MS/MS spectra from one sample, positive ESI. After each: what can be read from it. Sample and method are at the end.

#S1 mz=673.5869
95.085	9	C7H11+
109.101	6
117.125	6
147.117	16	C11H15+
153.036	5
155.115	5
157.167	6
161.133	17	C12H17+
162.135	7
214.864	5
253.846	8
303.229	188	C18H32NaO2+
304.233	94
305.234	13
369.350	13
370.356	27
419.128	7
457.545	7
478.088	6
630.722	6
673.588	999	C45H78NaO2+ precursor
Best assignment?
C45H78NaO2+; most likely C45H78O2 as [M+Na]+. No structure assigned. Likely class: Steroids and steroid derivatives. A better scan would help confirm this. Eluted at 1731 s.

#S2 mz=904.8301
575.558	28
577.549	53
579.562	27
603.584	663
605.552	999	C39H73O4+
607.591	200
631.678	68
887.829	102	C57H109NO5+•
Annotation?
Best ion formula, uncertain: C57H110NO6+. Eluted at 1731 s.

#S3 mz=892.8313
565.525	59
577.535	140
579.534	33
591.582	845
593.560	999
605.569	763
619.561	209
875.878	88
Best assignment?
The ion is C56H110NO6+. A better scan would help confirm this. Eluted at 1729 s.

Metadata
Mass spectrometer: LTQ Velos ETD
Study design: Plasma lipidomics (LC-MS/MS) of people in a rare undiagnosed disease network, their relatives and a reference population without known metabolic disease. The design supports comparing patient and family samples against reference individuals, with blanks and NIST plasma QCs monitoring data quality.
Method: LC-MS/MS lipidomics positive mode
Run type: pooled QC
Project: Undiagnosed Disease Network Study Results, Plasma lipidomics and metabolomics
